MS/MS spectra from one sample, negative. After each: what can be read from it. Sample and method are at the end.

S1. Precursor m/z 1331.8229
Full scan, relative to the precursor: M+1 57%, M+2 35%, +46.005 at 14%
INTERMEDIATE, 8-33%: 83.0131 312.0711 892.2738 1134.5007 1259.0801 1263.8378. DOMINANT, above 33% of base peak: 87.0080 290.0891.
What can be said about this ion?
[M-H+HCOONa]- of C65H120N2O21; a weak lead is GM3 d20:0/22:1, CCCCCCCCC=CCCCCCCCCCCCC(=O)NC(COC1OC(CO)C(OC2OC(CO)C(O)C(OC3(C(=O)O)CC(O)C(NC(C)=O)C(C(O)C(O)CO)O3)C2O)C(O)C1O)C(O)CCCCCCCCCCCCCCCCC or something close to it. Another ion of the same compound would help confirm this. Estimated probability 0.52. Observed at 12.2 min. Collision energy 25.
Assigned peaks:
1263.8378: C65H119N2O21- loss of CHNaO2
312.0711: C11H15NNaO8-
290.0891: C11H16NO8-
87.0080: C3H3O3-
83.0131: C4H3O2-

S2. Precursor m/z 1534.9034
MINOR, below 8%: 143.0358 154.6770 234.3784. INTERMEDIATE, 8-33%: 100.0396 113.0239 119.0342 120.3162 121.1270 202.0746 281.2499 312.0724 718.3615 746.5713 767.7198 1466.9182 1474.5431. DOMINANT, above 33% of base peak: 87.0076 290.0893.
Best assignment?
Likely formula C73H133N3O26 ([M-H+HCOONa]-, ion C74H133N3NaO28-). Another ion of the same compound would help confirm this. Estimated probability 0.73. Observed at 12.1 min. Collision energy 25.
Assigned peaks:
1466.9182: C73H132N3O26- loss of CHNaO2
290.0893: C11H16NO8-
281.2499: C18H33O2-
143.0358: C6H7O4-
113.0239: C5H5O3-

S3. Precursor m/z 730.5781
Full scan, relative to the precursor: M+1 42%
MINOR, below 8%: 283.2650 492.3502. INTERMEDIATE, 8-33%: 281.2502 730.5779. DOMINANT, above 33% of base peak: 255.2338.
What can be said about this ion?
Likely formula C41H82NO7P ([M-H]-, ion C41H81NO7P-). Estimated probability 0.94. Observed at 12.2 min. Collision energy 25.
Assigned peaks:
730.5779: C41H81NO7P- precursor
283.2650: C18H35O2-
281.2502: C18H33O2-
255.2338: C16H31O2-

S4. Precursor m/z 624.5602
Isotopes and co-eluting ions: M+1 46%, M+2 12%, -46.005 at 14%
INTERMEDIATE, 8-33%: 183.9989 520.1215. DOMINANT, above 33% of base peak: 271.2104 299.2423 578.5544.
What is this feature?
Tentative composition C38H74NO5-. Some main peaks are unassigned, so the spectrum may be mixed. Observed at 12.3 min. Collision energy 25.

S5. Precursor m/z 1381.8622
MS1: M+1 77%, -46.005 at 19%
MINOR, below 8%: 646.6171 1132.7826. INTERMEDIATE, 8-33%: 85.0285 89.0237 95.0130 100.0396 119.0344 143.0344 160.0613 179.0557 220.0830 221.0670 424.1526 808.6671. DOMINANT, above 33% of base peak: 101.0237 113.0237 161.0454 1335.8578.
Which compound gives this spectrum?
Composition C69H125N2O25-; not identified further. Estimated probability 0.95. Observed at 12.1 min. Collision energy 25.
Assigned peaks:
1335.8578: C68H123N2O23- loss of CH2O2
221.0670: C8H13O7-
220.0830: C8H14NO6-
179.0557: C6H11O6-
161.0454: C6H9O5-
160.0613: C6H10NO4-
119.0344: C4H7O4-
89.0237: C3H5O3-

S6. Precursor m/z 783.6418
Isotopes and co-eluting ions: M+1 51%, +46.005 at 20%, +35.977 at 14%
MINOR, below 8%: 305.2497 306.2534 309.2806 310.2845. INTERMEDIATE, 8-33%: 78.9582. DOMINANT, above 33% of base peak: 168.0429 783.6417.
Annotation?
Probably SM 40:2;O2, C45H89N2O6P, as [M-H]-. Estimated probability 0.87. Observed at 12.2 min. Collision energy 25.
Assigned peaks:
783.6417: C45H88N2O6P- precursor
309.2806: C20H37O2-
305.2497: C20H33O2-
168.0429: C4H11NO4P-

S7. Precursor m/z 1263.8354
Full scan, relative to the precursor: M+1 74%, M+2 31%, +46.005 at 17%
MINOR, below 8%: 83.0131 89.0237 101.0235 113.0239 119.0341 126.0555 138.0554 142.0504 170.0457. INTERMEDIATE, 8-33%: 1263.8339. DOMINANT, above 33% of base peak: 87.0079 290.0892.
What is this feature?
[M-H]- of C65H120N2O21; a weak lead is GM3 d20:1/22:0, CCCCCCCCCCCCCCCC=CC(O)C(COC1OC(CO)C(OC2OC(CO)C(O)C(OC3(C(=O)O)CC(O)C(NC(C)=O)C(C(O)C(O)CO)O3)C2O)C(O)C1O)NC(=O)CCCCCCCCCCCCCCCCCCCCC or something close to it. Likely class: Sphingolipids. This scan alone may not settle the call. Estimated probability 0.51. Observed at 12.2 min. Collision energy 25.
Candidates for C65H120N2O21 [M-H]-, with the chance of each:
GM3 d18:1/24:0, CCCCCCCCCCCCCC=CC(O)C(COC1OC(CO)C(OC2OC(CO)C(O)C(OC3(C(=O)O)CC(O)C(NC(C)=O)C(C(O)C(O)CO)O3)C2O)C(O)C1O)NC(=O)CCCCCCCCCCCCCCCCCCCCCCC, p=0.08
GM3 d20:1/22:0, CCCCCCCCCCCCCCCC=CC(O)C(COC1OC(CO)C(OC2OC(CO)C(O)C(OC3(C(=O)O)CC(O)C(NC(C)=O)C(C(O)C(O)CO)O3)C2O)C(O)C1O)NC(=O)CCCCCCCCCCCCCCCCCCCCC, p=0.07
not listed, p=0.85
Assigned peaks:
1263.8339: C65H119N2O21- precursor
290.0892: C11H16NO8-
126.0555: C6H8NO2-
113.0239: C5H5O3-

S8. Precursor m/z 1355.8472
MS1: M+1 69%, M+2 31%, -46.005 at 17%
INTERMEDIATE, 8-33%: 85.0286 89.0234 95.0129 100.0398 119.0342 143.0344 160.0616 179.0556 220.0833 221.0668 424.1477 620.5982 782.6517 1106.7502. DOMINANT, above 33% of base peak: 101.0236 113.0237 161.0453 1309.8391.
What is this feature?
Composition C67H123N2O25-; not identified further. Observed at 12.1 min. Collision energy 25.

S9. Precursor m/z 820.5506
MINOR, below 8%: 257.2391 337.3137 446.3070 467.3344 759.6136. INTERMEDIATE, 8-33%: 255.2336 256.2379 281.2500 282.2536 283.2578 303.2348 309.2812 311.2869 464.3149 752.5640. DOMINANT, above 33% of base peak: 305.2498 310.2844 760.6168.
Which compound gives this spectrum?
Tentative composition C44H80NNaO9P-. Another ion of the same compound would help confirm this. Estimated probability 0.52. The spectrum may be mixed. Observed at 12.3 min. Collision energy 25.
Assigned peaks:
752.5640: C43H79NO7P- loss of CHNaO2
309.2812: C20H37O2-
305.2498: C20H33O2-
303.2348: C20H31O2-
281.2500: C18H33O2-
255.2336: C16H31O2-

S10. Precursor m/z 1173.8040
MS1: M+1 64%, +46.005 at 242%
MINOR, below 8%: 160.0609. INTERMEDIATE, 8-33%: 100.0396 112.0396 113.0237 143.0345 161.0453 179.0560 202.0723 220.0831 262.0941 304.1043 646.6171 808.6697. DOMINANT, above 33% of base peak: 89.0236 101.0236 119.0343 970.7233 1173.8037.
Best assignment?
Composition C62H113N2O18-; not identified further. Observed at 12.2 min. Collision energy 25.

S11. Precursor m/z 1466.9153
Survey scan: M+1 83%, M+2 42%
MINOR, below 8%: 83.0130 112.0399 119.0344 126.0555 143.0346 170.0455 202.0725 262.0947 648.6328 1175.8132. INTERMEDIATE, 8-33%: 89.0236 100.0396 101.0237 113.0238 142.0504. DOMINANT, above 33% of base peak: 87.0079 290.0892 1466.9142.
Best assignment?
[M-H]- of C73H133N3O26; a weak lead is GM2 d20:1/22:0, CCCCCCCCCCCCCCCC=CC(O)C(COC1OC(CO)C(OC2OC(CO)C(OC3OC(CO)C(O)C(O)C3NC(C)=O)C(OC3(C(=O)O)CC(O)C(NC(C)=O)C(C(O)C(O)CO)O3)C2O)C(O)C1O)NC(=O)CCCCCCCCCCCCCCCCCCCCC or something close to it. Likely class: Sphingolipids. Estimated probability 0.52. Observed at 12.1 min. Collision energy 25.
Candidates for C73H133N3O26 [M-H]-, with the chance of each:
GM2 d18:1/24:0, CCCCCCCCCCCCCC=CC(O)C(COC1OC(CO)C(OC2OC(CO)C(OC3OC(CO)C(O)C(O)C3NC(C)=O)C(OC3(C(=O)O)CC(O)C(NC(C)=O)C(C(O)C(O)CO)O3)C2O)C(O)C1O)NC(=O)CCCCCCCCCCCCCCCCCCCCCCC, p=0.30
GM2 d20:1/22:0, CCCCCCCCCCCCCCCC=CC(O)C(COC1OC(CO)C(OC2OC(CO)C(OC3OC(CO)C(O)C(O)C3NC(C)=O)C(OC3(C(=O)O)CC(O)C(NC(C)=O)C(C(O)C(O)CO)O3)C2O)C(O)C1O)NC(=O)CCCCCCCCCCCCCCCCCCCCC, p=0.14
not listed, p=0.56
Assigned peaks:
1466.9142: C73H132N3O26- precursor
290.0892: C11H16NO8-
262.0947: C10H16NO7-
202.0725: C8H12NO5-
170.0455: C7H8NO4-
143.0346: C6H7O4-
126.0555: C6H8NO2-
112.0399: C5H6NO2-

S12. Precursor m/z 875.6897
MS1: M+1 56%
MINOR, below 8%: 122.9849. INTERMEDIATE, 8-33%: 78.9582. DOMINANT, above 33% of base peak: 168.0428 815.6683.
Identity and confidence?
Probably SM 42:1;O3, C47H95N2O7P, as [M+HCOO]-. Estimated probability 0.85. Observed at 12.2 min. Collision energy 25.
Assigned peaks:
815.6683: C46H92N2O7P- loss of C2H4O2
168.0428: C4H11NO4P-

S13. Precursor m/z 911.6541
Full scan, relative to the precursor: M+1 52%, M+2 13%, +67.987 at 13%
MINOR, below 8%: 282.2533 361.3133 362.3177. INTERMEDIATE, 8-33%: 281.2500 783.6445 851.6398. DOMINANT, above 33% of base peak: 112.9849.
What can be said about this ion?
Tentative composition C48H93N2NaO10P-. Another ion of the same compound would help confirm this. Observed at 12.2 min. Collision energy 25.

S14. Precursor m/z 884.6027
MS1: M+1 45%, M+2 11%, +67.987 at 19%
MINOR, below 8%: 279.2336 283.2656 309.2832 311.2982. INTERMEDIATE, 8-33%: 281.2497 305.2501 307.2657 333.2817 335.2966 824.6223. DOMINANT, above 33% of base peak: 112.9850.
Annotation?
Composition C46H88NNaO11P-; not identified further. Another ion of the same compound would help confirm this. Observed at 12.2 min. Collision energy 25.

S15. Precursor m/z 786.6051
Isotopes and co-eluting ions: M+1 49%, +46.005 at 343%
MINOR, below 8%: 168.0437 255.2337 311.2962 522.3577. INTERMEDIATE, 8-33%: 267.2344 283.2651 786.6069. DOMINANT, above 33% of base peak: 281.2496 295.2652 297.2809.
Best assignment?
Likely formula C44H86NO8P ([M-H]-, ion C44H85NO8P-). Estimated probability 0.76. Observed at 12.3 min. Collision energy 25.
Assigned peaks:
786.6069: C44H85NO8P- precursor
297.2809: C19H37O2-
295.2652: C19H35O2-
283.2651: C18H35O2-
281.2496: C18H33O2-
267.2344: C17H31O2-
168.0437: C4H11NO4P-

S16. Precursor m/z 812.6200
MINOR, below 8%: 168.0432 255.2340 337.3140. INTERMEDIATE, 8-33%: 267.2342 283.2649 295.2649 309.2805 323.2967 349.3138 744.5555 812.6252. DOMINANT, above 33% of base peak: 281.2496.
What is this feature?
Likely formula C46H88NO8P ([M-H]-, ion C46H87NO8P-). Estimated probability 0.77. The spectrum may be mixed. Observed at 12.3 min. Collision energy 25.
Assigned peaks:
812.6252: C46H87NO8P- precursor
744.5555: C41H79NO8P- loss of C5H8
323.2967: C21H39O2-
309.2805: C20H37O2-
295.2649: C19H35O2-
283.2649: C18H35O2-
281.2496: C18H33O2-
267.2342: C17H31O2-
255.2340: C16H31O2-
168.0432: C4H11NO4P-

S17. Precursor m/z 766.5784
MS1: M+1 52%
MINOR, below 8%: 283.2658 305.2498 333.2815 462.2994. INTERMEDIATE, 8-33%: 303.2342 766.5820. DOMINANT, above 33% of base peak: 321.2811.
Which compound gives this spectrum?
Tentative composition C44H81NO7P-. Observed at 12.2 min. Collision energy 25.
Assigned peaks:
766.5820: C44H81NO7P- precursor
462.2994: C23H45NO6P-
333.2815: C22H37O2-
321.2811: C21H37O2-
305.2498: C20H33O2-
303.2342: C20H31O2-
283.2658: C18H35O2-

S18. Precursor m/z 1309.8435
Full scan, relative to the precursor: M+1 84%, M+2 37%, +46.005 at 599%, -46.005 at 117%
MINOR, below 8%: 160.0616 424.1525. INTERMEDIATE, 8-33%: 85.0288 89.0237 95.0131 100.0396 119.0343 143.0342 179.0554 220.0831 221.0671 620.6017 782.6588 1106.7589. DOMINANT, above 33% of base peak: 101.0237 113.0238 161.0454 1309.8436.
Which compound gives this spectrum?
Composition C66H121N2O23-; not identified further. Observed at 12.1 min. Collision energy 25.

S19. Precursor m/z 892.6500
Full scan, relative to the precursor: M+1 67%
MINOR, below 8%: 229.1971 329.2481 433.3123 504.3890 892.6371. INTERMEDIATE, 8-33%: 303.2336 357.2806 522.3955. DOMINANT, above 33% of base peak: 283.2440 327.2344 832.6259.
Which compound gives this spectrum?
Probably PC O-42:6, C50H90NO7P, as [M+HCOO]-. Estimated probability 0.76. Observed at 12.2 min. Collision energy 25.
Assigned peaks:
892.6371: C51H91NO9P- precursor
832.6259: C49H87NO7P- loss of C2H4O2
357.2806: C24H37O2-
327.2344: C22H31O2-
303.2336: C20H31O2-
283.2440: C21H31-
229.1971: C17H25-

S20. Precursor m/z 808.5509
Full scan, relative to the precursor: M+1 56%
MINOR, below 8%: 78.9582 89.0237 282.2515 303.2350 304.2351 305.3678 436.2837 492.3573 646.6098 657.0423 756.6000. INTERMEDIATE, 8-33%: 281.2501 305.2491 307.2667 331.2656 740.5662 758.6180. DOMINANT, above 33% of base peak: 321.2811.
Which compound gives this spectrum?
Tentative composition C43H80NNaO9P-. Observed at 12.2 min. Collision energy 25.
Assigned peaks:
331.2656: C22H35O2-
321.2811: C21H37O2-
305.2491: C20H33O2-
281.2501: C18H33O2-

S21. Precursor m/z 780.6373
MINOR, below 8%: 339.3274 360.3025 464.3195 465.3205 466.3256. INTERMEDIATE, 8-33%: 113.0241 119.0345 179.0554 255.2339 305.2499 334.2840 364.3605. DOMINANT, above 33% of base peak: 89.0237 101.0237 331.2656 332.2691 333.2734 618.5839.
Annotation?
Composition C46H86NO8-; not identified further. The spectrum may be mixed. Observed at 12.2 min. Collision energy 25.

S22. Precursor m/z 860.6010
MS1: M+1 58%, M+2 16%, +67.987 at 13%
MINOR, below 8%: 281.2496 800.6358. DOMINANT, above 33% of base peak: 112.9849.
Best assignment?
Tentative composition C44H88NNaO11P-. Another ion of the same compound would help confirm this. Observed at 12.3 min. Collision energy 25.

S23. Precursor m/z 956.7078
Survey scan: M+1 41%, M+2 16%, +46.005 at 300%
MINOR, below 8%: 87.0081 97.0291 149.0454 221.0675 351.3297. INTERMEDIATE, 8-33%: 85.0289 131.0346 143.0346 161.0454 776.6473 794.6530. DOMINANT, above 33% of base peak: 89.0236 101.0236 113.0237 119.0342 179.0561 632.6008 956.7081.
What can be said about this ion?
Composition C53H98NO13-; not identified further. Observed at 12.1 min. Collision energy 25.

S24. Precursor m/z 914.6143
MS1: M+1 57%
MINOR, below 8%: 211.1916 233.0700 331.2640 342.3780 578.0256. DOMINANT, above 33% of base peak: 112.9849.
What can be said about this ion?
Tentative composition C47H90NNaO12P-. Another ion of the same compound would help confirm this. Observed at 12.2 min. Collision energy 25.

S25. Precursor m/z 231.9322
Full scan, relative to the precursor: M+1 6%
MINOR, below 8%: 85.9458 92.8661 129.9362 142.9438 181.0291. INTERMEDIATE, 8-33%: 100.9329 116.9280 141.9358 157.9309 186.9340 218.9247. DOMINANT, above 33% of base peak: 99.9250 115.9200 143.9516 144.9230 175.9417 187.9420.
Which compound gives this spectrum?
Likely inorganic or metal-containing ion. Estimated probability 0.80. Observed at 12.1 min. Collision energy 25.

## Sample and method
Source: Homo sapiens
Mass spectrometer: ABI Sciex 6600 TripleTOF
Run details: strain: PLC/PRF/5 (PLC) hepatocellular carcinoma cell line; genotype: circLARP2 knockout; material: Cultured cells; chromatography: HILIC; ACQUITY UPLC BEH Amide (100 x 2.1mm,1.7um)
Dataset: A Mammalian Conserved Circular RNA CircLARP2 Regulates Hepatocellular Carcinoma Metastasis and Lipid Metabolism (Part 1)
